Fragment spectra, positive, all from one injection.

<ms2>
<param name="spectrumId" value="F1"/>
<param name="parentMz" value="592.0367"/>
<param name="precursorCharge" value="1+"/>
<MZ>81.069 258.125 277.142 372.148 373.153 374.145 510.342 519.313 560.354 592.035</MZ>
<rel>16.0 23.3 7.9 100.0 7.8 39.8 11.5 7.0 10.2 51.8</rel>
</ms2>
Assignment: Low-mass fragments fit 81.069 C6H9+. Eluted at 467 s.

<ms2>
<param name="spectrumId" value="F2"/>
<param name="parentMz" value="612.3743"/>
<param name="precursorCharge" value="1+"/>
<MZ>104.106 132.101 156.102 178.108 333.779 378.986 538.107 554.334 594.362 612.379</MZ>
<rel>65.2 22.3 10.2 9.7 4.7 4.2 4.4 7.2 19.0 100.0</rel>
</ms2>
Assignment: Mass differences fit H2O to 594.362. Low-mass fragments fit 156.102 C8H14NO2+, 132.101 C6H14NO2+, 104.106 C5H14NO+. Possible markers: 104.106 (choline). Eluted at 359 s.

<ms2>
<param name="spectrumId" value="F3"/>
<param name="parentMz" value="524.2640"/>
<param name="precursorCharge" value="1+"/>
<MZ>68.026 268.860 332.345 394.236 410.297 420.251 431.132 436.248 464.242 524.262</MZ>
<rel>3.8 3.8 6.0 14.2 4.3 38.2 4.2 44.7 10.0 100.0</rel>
<annotation>"" "" "" "C25H32NO3+ (loss of C5H6O4)" "" "C27H34NO3+ (loss of C3H4O4)" "" "" "C28H34NO5+ (loss of C2H4O2)" "C30H38NO7+ precursor"</annotation>
</ms2>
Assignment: Ion formula probably C30H38NO7+. Confidence 0.69. Eluted at 416 s.

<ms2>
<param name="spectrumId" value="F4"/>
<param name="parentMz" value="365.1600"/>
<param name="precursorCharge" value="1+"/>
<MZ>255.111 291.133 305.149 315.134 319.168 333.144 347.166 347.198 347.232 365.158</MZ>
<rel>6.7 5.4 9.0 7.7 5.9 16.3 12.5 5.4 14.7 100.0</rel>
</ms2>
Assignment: Likely metal adduct ion. This scan alone may not settle the call. Confidence 0.68. Eluted at 291 s.

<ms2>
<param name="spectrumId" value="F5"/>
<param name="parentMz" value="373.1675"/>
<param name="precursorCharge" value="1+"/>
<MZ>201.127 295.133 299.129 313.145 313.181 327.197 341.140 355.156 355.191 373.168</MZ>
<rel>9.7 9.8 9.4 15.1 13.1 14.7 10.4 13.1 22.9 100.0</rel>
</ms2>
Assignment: Mass differences fit H2O to 355.156, CH4O to 341.140, C2H4O2 to 313.145. Eluted at 452 s.

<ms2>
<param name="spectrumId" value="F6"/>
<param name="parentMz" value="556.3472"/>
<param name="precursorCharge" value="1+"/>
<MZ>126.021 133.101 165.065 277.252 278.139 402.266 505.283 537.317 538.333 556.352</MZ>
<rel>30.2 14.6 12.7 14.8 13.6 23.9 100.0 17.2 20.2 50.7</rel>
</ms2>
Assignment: Composition C29H50NO9+; not identified further. This scan alone may not settle the call. Eluted at 407 s.

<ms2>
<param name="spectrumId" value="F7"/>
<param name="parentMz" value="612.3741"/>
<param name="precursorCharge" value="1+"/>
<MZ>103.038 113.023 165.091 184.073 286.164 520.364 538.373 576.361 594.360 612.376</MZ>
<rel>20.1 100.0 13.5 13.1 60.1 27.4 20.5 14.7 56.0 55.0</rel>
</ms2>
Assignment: Mass differences fit H2O to 594.360, C2H2O3 to 538.373. Low-mass fragments fit 165.091 C10H13O2+, 113.023 C5H5O3+, 103.038 C4H7O3+. Eluted at 446 s.

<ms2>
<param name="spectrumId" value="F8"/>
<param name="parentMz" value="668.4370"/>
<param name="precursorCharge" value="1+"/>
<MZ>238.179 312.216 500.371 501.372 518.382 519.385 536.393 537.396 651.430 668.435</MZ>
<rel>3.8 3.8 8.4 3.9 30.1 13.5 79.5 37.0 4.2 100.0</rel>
<annotation>"C14H24NO2+" "C17H30NO4+" "C31H50NO4+ (loss of C5H12O6)" "" "C31H52NO5+ (loss of C5H10O5)" "" "C31H54NO6+ (loss of C5H8O4)" "" "" "C36H62NO10+ precursor"</annotation>
</ms2>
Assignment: Ion formula probably C36H62NO10+. This scan alone may not settle the call. Confidence 0.82. Eluted at 477 s.

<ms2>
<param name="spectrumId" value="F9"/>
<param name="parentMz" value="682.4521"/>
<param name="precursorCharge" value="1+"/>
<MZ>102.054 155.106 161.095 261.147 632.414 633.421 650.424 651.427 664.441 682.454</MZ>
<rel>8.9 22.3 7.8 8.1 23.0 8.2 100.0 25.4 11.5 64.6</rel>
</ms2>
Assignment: Ranked ion formulas (unconfirmed): C37H64NO10+ (score 0.89, explains 81%). If right, neutral C37H63NO10, [M+H]+. Under C37H64NO10+: assigned ions: 664.441 C37H62NO9+, 650.424 C36H60NO9+, 632.414 C36H58NO8+, 261.147 C16H21O3+, 161.095 C11H13O+, 155.106 C9H15O2+, 102.054 C4H8NO2+. Mass differences fit CH4O to 650.424. Eluted at 469 s.

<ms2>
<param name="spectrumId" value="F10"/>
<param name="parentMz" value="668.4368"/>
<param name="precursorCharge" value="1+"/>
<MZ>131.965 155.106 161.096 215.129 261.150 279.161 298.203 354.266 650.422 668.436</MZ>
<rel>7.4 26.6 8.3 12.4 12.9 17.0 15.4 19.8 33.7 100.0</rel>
<annotation>"" "C9H15O2+" "C11H13O+" "C14H17NO+•" "C19H19N+•" "C19H21NO+•" "" "" "C36H60NO9+ (loss of H2O)" "C36H62NO10+ precursor"</annotation>
</ms2>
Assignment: Ion formula probably C36H62NO10+. This scan alone may not settle the call. Confidence 0.81. Eluted at 428 s.

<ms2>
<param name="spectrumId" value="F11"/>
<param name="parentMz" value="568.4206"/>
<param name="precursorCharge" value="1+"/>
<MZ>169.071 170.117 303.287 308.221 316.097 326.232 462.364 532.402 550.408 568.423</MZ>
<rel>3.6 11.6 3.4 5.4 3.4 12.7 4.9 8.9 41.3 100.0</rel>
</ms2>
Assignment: Ranked ion formulas (unconfirmed): C32H58NO7+ (score 0.96, explains 47%). If right, neutral C32H57NO7, [M+H]+. Under C32H58NO7+: peaks explained: 550.408 C32H56NO6+, 326.232 C18H32NO4+, 308.221 C18H30NO3+, 170.117 C9H16NO2+. Mass differences fit H2O to 550.408. Eluted at 471 s.

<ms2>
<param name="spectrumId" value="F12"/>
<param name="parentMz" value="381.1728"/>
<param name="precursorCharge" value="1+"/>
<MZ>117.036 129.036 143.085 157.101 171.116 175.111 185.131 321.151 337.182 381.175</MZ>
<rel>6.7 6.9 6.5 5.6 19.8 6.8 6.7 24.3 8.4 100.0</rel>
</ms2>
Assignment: Ranked ion formulas (unconfirmed): C20H29O5S+ (score 0.41, explains 84%). Mass differences fit CO2 to 337.182, C2H4O2 to 321.151. Low-mass fragments fit 171.116 C13H15+, 157.101 C12H13+, 143.085 C11H11+. Eluted at 301 s.

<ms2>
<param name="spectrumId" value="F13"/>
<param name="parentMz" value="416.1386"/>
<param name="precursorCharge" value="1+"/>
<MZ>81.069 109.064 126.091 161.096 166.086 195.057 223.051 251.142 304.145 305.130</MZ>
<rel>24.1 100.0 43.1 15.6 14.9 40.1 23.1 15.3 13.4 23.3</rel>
<annotation>"C6H9+" "C7H9O+" "C7H12NO+" "C11H13O+" "C9H12NO2+" "C11H12ClO+" "C12H12ClO2+ (loss of C8H16ClNO2)" "C18H19O+ (loss of C2H9Cl2NO3)" "C18H23ClNO+ (loss of C2H5ClO3)" "C18H22ClO2+ (loss of C2H6ClNO2)"</annotation>
</ms2>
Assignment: Ion formula probably C20H28Cl2NO4+. Confidence 0.62. Eluted at 474 s.

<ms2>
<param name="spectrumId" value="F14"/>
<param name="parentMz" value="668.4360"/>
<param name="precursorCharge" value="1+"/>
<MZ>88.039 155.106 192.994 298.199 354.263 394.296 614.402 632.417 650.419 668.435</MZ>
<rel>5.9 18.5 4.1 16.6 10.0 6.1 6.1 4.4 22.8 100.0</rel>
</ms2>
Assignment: Ion formula probably C36H62NO10+. This scan alone may not settle the call. Eluted at 450 s.

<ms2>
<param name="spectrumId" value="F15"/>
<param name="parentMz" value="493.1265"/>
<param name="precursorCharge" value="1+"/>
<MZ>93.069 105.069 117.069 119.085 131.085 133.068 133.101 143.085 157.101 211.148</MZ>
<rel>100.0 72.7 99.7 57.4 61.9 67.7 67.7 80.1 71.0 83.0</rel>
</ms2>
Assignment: Ranked ion formulas (unconfirmed): C22H25N2O9S+ (score 0.10, explains 100%). Low-mass fragments fit 157.101 C12H13+, 143.085 C11H11+, 133.101 C10H13+, 131.085 C10H11+, 119.085 C9H11+, 117.069 C9H9+, 105.069 C8H9+, 93.069 C7H9+. Eluted at 462 s.

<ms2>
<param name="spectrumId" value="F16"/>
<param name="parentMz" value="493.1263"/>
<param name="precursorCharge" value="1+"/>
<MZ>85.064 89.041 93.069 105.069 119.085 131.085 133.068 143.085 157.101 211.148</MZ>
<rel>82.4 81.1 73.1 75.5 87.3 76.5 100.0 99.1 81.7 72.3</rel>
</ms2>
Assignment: Low-mass fragments fit 157.101 C12H13+, 143.085 C11H11+, 131.085 C10H11+, 119.085 C9H11+, 105.069 C8H9+, 93.069 C7H9+, 85.064 C5H9O+. Eluted at 450 s.

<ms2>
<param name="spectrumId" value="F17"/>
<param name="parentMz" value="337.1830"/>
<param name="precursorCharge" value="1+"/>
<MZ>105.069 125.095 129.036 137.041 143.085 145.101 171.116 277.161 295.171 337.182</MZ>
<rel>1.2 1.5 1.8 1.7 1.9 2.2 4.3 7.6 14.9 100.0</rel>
<annotation>"C8H9+" "C8H13O+" "C6H9OS+" "C8H9S+" "C11H11+ (loss of C8H18O3S)" "C11H13+ (loss of C8H16O3S)" "C13H15+ (loss of C6H14O3S)" "C17H25OS+ (loss of C2H4O2)" "C17H27O2S+ (loss of C2H2O)" "C19H29O3S+ precursor"</annotation>
</ms2>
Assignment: Ion formula probably C19H29O3S+. Confidence 0.82. Eluted at 310 s.

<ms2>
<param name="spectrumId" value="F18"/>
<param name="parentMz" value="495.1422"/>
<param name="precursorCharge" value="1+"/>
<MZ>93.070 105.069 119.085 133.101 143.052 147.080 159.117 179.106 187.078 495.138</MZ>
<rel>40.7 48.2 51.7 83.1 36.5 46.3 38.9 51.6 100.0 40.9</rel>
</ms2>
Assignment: Ranked ion formulas (unconfirmed): C22H27N2O9S+ (score 0.09, explains 96%). Low-mass fragments fit 159.117 C12H15+, 133.101 C10H13+, 119.085 C9H11+, 105.069 C8H9+, 93.070 C7H9+. Eluted at 482 s.

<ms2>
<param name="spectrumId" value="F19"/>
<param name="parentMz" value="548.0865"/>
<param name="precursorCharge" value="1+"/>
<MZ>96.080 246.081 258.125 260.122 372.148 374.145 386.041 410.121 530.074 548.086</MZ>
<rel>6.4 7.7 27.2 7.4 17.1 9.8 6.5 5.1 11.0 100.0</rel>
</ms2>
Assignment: Mass differences fit H2O to 530.074. Low-mass fragments fit 96.080 C6H10N+. Eluted at 461 s.

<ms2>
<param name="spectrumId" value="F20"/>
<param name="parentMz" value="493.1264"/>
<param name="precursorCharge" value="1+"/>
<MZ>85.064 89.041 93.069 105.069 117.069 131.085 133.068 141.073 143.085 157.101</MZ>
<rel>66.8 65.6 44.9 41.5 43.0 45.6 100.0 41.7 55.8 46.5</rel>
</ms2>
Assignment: Low-mass fragments fit 157.101 C12H13+, 143.085 C11H11+, 131.085 C10H11+, 117.069 C9H9+, 105.069 C8H9+, 93.069 C7H9+, 85.064 C5H9O+. Eluted at 448 s.

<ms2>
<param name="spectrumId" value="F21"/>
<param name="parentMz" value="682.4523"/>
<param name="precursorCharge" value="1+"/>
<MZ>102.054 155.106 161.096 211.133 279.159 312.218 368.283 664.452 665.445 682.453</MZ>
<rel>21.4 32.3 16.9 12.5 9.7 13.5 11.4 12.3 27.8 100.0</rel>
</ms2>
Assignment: Ion formula probably C37H64NO10+. This scan alone may not settle the call. Eluted at 454 s.

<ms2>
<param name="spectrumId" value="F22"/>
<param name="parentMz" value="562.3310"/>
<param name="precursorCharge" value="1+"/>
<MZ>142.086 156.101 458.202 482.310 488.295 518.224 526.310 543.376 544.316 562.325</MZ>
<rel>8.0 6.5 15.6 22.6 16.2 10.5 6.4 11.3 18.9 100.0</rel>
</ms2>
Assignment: Low-mass fragments fit 156.101 C8H14NO2+, 142.086 C7H12NO2+. Eluted at 412 s.

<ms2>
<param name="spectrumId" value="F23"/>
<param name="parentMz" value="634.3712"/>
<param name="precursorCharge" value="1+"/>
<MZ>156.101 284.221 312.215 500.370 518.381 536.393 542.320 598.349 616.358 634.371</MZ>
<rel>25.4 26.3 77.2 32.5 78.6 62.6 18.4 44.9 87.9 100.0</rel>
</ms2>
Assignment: Ranked ion formulas (unconfirmed): C36H53NNaO7+ (score 0.64, explains 83%). If right, neutral C36H53NO7, [M+Na]+. Under C36H53NNaO7+: assigned ions: 616.358 C36H51NNaO6+, 312.215 C17H30NO4+, 284.221 C16H30NO3+, 156.101 C8H14NO2+. Mass differences fit H2O to 616.358, 2 H2O to 598.349. Eluted at 463 s.

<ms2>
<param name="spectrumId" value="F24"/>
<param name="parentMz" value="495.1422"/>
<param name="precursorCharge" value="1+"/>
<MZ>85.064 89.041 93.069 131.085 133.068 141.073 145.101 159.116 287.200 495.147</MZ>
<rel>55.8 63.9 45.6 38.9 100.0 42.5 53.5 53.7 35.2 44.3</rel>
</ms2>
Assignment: Ranked ion formulas (unconfirmed): C22H27N2O9S+ (score 0.11, explains 96%). Low-mass fragments fit 159.116 C12H15+, 145.101 C11H13+, 131.085 C10H11+, 93.069 C7H9+, 85.064 C5H9O+. Eluted at 467 s.

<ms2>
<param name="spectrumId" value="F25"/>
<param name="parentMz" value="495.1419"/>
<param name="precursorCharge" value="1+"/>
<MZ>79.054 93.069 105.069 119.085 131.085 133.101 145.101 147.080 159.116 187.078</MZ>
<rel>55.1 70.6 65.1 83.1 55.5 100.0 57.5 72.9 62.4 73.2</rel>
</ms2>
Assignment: Low-mass fragments fit 159.116 C12H15+, 145.101 C11H13+, 133.101 C10H13+, 131.085 C10H11+, 119.085 C9H11+, 105.069 C8H9+, 93.069 C7H9+, 79.054 C6H7+. Eluted at 481 s.

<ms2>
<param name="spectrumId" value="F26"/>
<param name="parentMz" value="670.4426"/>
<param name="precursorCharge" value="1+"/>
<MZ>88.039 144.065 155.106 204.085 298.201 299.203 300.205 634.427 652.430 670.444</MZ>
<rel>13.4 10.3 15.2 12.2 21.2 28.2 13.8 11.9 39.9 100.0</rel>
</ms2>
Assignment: Ion formula probably C36H62NO10+. What was isolated is the M+2 isotope of that ion. Eluted at 440 s.

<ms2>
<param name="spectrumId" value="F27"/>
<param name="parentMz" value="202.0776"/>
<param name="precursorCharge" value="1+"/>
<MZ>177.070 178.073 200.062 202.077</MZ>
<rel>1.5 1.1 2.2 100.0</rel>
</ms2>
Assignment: Probably not a sample metabolite as such: calcium adduct ion, CaC10H14N2+. Confidence 0.77. Eluted at 387 s.

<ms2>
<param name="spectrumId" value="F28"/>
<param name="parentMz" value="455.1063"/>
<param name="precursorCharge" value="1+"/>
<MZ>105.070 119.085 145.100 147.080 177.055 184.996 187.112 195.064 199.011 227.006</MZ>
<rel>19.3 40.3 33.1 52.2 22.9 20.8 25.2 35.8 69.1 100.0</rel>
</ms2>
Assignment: Low-mass fragments fit 145.100 C11H13+, 119.085 C9H11+. Eluted at 383 s.

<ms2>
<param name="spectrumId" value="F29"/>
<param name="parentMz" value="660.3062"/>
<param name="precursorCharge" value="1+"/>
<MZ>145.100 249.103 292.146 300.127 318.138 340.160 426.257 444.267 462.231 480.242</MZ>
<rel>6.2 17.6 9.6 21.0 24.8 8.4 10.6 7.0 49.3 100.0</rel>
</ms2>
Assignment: Mass differences fit C6H12O6 to 480.242. Low-mass fragments fit 145.100 C11H13+. Eluted at 457 s.

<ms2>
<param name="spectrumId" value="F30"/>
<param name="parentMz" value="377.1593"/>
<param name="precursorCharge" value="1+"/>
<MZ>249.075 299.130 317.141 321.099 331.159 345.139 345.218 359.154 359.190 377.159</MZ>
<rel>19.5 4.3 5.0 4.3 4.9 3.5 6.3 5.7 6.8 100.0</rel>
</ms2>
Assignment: Ion C20H25O7+, likely [M+H]+ of C20H24O7; structure open. Eluted at 364 s.

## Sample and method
Source given for the study: environmental samples
MS platform: LTQ Orbitrap Elite
Study design: Marine dissolved organic matter was collected from a pier over a diel cycle in 2022 and profiled by non-targeted LC-MS/MS in positive mode.
Preparation in this study: Seawater dissolved organic matter extracted by PPL solid-phase extraction; DDA LC-MS/MS in positive mode on an LTQ Orbitrap Elite.
Material: seawater dissolved organic matter
Method: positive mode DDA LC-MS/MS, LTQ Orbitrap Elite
Extract: PPL solid-phase extraction
Setting: coastal pier, diel sampling
Study: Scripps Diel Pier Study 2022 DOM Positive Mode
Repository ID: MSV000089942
